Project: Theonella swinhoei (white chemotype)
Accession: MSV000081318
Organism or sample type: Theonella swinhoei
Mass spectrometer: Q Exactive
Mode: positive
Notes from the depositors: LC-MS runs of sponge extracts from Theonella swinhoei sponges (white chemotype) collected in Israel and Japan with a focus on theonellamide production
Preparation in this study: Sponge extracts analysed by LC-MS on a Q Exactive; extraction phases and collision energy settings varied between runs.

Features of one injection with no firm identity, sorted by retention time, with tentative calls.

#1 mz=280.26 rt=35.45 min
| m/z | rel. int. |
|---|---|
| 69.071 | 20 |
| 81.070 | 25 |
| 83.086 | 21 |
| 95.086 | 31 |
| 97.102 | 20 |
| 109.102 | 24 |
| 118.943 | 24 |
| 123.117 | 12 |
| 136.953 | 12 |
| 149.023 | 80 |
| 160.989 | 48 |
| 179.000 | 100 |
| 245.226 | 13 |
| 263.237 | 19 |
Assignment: Small ions: 69.071 C5H9+. No formula scored well. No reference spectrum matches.

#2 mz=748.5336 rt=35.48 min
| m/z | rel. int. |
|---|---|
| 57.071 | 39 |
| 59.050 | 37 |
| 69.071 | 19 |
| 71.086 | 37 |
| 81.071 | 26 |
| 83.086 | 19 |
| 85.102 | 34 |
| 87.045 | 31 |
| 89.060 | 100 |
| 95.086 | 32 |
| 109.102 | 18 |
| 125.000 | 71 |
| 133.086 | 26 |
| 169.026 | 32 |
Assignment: Small ions: 109.102 C8H13+, 95.086 C7H11+, 89.060 C4H9O2+, 87.045 C4H7O2+, 85.102 C6H13+, 83.086 C6H11+, 81.071 C6H9+, 71.086 C5H11+, 69.071 C5H9+, 59.050 C3H7O+, 57.071 C4H9+. No formula scored well. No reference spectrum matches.

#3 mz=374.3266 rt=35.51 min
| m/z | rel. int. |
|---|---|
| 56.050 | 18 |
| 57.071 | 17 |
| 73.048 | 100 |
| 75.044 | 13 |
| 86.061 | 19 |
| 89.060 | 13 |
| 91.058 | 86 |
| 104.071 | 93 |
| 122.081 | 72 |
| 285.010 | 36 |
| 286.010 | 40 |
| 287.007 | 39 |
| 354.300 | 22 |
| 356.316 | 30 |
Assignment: Small ions: 122.081 C4H12NO3+, 104.071 C4H10NO2+, 89.060 C4H9O2+, 86.061 C4H8NO+, 75.044 C3H7O2+, 57.071 C4H9+, 56.050 C3H6N+. No formula scored well. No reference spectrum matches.

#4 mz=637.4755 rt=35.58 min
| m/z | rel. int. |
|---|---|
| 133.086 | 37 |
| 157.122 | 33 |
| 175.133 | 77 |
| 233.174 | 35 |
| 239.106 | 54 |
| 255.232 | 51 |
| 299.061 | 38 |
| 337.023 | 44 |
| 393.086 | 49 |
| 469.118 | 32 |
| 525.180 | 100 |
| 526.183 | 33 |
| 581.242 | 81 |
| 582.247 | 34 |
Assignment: No formula scored well. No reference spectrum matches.

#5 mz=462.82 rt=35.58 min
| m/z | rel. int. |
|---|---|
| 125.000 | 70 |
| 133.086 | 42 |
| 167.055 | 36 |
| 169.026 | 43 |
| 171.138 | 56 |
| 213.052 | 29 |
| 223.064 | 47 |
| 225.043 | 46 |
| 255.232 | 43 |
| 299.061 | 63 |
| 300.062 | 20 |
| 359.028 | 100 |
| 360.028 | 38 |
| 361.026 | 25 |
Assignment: No formula scored well. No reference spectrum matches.

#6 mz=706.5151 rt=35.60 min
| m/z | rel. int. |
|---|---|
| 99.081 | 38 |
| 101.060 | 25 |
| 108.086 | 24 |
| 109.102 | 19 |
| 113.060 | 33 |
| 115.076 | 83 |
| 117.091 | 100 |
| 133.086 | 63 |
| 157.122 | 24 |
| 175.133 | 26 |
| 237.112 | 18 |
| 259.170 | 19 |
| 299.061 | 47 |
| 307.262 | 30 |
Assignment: Small ions: 117.091 C6H13O2+, 115.076 C6H11O2+, 113.060 C6H9O2+, 109.102 C8H13+, 101.060 C5H9O2+, 99.081 C6H11O+. No formula scored well. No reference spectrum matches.

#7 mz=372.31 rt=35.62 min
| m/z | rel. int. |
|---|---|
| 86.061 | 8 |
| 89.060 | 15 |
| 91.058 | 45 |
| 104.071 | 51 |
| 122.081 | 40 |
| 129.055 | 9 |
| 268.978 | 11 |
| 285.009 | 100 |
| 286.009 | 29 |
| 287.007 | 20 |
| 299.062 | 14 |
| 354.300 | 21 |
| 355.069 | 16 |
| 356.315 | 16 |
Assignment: Small ions: 122.081 C4H12NO3+, 104.071 C4H10NO2+, 89.060 C4H9O2+, 86.061 C4H8NO+. No formula scored well. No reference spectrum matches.

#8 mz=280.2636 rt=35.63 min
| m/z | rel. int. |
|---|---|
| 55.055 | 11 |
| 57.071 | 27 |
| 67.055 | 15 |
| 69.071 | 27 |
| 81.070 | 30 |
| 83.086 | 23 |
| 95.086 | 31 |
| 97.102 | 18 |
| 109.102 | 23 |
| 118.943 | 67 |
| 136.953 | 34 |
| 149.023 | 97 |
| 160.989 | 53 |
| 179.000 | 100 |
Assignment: Small ions: 109.102 C8H13+, 97.102 C7H13+, 95.086 C7H11+, 83.086 C6H11+, 81.070 C6H9+, 69.071 C5H9+, 67.055 C5H7+, 57.071 C4H9+, 55.055 C4H7+. No formula scored well. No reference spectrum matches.

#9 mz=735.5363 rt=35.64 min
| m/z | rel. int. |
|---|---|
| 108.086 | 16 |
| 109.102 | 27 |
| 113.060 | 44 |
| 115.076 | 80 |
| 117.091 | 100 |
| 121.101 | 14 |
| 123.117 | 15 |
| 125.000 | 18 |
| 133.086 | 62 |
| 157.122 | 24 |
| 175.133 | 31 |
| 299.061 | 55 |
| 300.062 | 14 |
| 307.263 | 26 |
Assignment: Small ions: 123.117 C9H15+, 121.101 C9H13+, 117.091 C6H13O2+, 115.076 C6H11O2+, 113.060 C6H9O2+, 109.102 C8H13+. No formula scored well. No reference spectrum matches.

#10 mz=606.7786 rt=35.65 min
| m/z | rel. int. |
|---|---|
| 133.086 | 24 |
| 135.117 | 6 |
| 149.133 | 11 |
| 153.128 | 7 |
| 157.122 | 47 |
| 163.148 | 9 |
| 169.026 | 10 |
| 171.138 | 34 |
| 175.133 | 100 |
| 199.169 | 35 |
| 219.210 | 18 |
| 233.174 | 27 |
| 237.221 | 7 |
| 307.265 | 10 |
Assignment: Small ions: 149.133 C11H17+, 135.117 C10H15+. No formula scored well. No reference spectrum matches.

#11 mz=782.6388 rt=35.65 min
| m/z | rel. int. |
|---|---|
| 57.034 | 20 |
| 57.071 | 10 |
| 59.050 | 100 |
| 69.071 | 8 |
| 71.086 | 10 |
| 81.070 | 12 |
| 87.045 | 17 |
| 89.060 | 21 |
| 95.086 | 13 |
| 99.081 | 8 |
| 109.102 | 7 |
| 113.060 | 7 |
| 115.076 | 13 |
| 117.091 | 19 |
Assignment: Small ions: 117.091 C6H13O2+, 115.076 C6H11O2+, 113.060 C6H9O2+, 109.102 C8H13+, 99.081 C6H11O+, 95.086 C7H11+, 89.060 C4H9O2+, 87.045 C4H7O2+, 81.070 C6H9+, 71.086 C5H11+, 69.071 C5H9+, 59.050 C3H7O+, 57.071 C4H9+, 57.034 C3H5O+. No formula scored well. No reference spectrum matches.

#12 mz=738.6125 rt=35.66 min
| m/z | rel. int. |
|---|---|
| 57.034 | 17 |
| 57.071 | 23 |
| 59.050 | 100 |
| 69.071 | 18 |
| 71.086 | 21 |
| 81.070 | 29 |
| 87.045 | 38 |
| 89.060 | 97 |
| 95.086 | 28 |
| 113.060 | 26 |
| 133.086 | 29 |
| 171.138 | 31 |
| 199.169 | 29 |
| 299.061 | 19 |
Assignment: Small ions: 113.060 C6H9O2+, 95.086 C7H11+, 89.060 C4H9O2+, 87.045 C4H7O2+, 81.070 C6H9+, 71.086 C5H11+, 69.071 C5H9+, 59.050 C3H7O+, 57.071 C4H9+, 57.034 C3H5O+. No formula scored well. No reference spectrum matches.

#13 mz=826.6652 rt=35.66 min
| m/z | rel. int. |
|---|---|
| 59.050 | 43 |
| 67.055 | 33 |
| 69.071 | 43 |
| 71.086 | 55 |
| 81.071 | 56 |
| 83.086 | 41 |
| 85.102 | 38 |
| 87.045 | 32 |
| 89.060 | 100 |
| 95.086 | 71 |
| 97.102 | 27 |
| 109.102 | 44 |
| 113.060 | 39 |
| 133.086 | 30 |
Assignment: Small ions: 113.060 C6H9O2+, 109.102 C8H13+, 97.102 C7H13+, 95.086 C7H11+, 89.060 C4H9O2+, 87.045 C4H7O2+, 85.102 C6H13+, 83.086 C6H11+, 81.071 C6H9+, 71.086 C5H11+, 69.071 C5H9+, 67.055 C5H7+, 59.050 C3H7O+. No formula scored well. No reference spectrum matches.

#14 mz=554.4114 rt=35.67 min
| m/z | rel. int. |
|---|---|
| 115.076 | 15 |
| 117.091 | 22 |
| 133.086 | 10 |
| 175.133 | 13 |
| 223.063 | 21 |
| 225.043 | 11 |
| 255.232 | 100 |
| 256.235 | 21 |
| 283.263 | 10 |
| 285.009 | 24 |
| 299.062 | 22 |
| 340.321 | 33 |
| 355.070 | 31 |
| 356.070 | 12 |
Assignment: Small ions: 117.091 C6H13O2+, 115.076 C6H11O2+. No formula scored well. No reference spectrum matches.

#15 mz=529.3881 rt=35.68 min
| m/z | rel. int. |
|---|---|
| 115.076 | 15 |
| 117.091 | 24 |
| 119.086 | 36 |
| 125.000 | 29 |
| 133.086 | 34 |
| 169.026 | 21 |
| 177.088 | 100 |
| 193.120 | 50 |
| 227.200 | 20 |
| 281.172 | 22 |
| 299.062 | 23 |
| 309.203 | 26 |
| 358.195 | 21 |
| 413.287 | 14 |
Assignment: Small ions: 119.086 C9H11+, 117.091 C6H13O2+, 115.076 C6H11O2+. No formula scored well. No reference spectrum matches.

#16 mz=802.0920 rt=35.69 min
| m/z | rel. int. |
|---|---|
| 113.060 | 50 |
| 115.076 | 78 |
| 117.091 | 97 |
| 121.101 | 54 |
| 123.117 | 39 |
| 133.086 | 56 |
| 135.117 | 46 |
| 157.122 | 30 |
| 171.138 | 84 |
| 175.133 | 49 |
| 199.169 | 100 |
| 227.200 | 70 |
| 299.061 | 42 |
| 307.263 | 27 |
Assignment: Small ions: 135.117 C10H15+, 123.117 C9H15+, 121.101 C9H13+, 117.091 C6H13O2+, 115.076 C6H11O2+, 113.060 C6H9O2+. No formula scored well. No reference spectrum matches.

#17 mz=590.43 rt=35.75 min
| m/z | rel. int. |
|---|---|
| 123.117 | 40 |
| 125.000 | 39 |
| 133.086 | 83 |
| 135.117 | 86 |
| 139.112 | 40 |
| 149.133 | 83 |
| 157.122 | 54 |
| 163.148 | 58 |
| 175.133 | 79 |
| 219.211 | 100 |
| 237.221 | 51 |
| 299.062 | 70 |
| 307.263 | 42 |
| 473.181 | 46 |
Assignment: Small ions: 163.148 C12H19+, 149.133 C11H17+, 135.117 C10H15+, 123.117 C9H15+. No formula scored well. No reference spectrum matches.

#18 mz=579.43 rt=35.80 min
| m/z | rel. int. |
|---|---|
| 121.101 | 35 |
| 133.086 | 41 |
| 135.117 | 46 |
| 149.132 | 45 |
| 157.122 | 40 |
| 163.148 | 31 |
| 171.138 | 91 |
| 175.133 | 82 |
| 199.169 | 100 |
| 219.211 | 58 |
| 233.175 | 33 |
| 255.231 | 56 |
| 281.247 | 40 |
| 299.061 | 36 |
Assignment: Small ions: 149.132 C11H17+, 135.117 C10H15+, 121.101 C9H13+. No formula scored well. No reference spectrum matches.

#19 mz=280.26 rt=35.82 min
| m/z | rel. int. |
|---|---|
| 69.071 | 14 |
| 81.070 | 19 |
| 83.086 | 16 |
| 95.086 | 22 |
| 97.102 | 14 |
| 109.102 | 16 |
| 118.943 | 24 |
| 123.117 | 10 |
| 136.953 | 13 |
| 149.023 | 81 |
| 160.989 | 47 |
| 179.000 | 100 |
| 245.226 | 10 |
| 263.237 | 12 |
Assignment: Small ions: 69.071 C5H9+. No formula scored well. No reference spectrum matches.

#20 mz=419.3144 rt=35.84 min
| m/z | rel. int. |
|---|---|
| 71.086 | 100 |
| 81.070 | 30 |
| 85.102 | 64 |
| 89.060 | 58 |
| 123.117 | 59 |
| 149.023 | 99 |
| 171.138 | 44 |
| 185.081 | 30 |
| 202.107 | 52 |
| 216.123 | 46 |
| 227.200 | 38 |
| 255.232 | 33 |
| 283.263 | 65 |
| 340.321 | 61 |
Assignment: Small ions: 123.117 C9H15+, 89.060 C4H9O2+, 85.102 C6H13+, 81.070 C6H9+, 71.086 C5H11+. No formula scored well. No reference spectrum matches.

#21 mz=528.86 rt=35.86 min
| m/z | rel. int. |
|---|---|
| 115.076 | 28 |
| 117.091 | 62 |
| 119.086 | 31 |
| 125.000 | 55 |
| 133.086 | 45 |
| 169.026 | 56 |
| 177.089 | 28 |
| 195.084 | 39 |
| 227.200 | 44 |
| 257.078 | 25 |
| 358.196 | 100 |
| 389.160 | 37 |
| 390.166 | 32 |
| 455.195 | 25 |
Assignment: Small ions: 119.086 C9H11+, 117.091 C6H13O2+, 115.076 C6H11O2+. No formula scored well. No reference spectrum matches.

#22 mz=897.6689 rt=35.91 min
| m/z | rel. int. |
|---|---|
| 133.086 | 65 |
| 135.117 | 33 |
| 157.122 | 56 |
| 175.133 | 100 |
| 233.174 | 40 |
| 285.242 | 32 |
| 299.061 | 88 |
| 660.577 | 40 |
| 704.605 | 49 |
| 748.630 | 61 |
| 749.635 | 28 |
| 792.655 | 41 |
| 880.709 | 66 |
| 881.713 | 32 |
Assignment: Small ions: 135.117 C10H15+. No formula scored well. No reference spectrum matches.

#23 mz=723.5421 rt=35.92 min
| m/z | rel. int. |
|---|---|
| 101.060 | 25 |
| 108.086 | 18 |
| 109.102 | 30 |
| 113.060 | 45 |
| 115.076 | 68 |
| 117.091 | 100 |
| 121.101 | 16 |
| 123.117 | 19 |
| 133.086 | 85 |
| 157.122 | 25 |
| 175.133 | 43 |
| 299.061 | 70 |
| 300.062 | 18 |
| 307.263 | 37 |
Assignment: Small ions: 123.117 C9H15+, 121.101 C9H13+, 117.091 C6H13O2+, 115.076 C6H11O2+, 113.060 C6H9O2+, 109.102 C8H13+, 101.060 C5H9O2+. No formula scored well. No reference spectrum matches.

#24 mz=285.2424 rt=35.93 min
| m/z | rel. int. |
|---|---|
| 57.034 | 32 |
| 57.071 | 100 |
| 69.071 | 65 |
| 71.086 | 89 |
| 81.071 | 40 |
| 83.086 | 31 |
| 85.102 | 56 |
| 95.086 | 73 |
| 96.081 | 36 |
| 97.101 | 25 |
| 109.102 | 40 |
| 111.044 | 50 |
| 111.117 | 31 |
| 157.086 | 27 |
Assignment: Small ions: 111.117 C8H15+, 109.102 C8H13+, 97.101 C7H13+, 95.086 C7H11+, 85.102 C6H13+, 83.086 C6H11+, 81.071 C6H9+, 71.086 C5H11+, 69.071 C5H9+, 57.071 C4H9+, 57.034 C3H5O+. No formula scored well. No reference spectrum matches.

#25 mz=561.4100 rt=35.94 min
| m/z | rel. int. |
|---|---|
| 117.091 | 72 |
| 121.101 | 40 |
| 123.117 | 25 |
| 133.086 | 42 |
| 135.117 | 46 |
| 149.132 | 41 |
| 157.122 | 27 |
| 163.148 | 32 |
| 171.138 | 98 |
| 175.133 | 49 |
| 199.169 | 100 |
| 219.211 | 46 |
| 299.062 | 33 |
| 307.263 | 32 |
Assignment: Small ions: 135.117 C10H15+, 123.117 C9H15+, 121.101 C9H13+, 117.091 C6H13O2+. No formula scored well. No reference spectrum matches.

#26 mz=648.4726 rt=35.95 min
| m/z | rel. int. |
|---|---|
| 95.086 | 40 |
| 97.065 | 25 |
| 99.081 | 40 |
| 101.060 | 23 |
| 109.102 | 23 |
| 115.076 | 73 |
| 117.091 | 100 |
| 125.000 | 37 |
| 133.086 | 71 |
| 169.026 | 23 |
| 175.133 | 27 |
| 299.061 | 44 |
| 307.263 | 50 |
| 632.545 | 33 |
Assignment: Small ions: 115.076 C6H11O2+, 109.102 C8H13+, 101.060 C5H9O2+, 99.081 C6H11O+, 97.065 C6H9O+, 95.086 C7H11+. No formula scored well. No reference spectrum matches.

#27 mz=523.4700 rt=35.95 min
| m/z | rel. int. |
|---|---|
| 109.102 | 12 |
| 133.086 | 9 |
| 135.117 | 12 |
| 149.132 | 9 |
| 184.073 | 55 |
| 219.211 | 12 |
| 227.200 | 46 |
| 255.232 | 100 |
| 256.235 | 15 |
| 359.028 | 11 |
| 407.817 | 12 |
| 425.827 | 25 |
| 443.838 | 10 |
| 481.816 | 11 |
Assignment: Small ions: 135.117 C10H15+, 109.102 C8H13+. No formula scored well. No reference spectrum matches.

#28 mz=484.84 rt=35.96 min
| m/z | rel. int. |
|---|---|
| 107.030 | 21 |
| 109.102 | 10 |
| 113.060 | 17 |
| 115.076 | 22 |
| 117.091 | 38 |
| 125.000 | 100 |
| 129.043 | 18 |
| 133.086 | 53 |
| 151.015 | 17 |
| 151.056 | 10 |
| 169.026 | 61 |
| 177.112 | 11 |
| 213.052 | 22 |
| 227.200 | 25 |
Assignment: Small ions: 117.091 C6H13O2+, 115.076 C6H11O2+, 113.060 C6H9O2+, 109.102 C8H13+. No formula scored well. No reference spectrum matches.

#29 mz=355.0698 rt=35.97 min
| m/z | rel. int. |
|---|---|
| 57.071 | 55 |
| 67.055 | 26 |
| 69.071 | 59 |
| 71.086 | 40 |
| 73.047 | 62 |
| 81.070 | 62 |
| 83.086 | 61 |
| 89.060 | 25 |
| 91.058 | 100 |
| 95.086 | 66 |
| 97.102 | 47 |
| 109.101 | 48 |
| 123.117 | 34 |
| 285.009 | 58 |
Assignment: Reads as siloxane background ion. A better scan would help confirm this. Confidence 0.93.
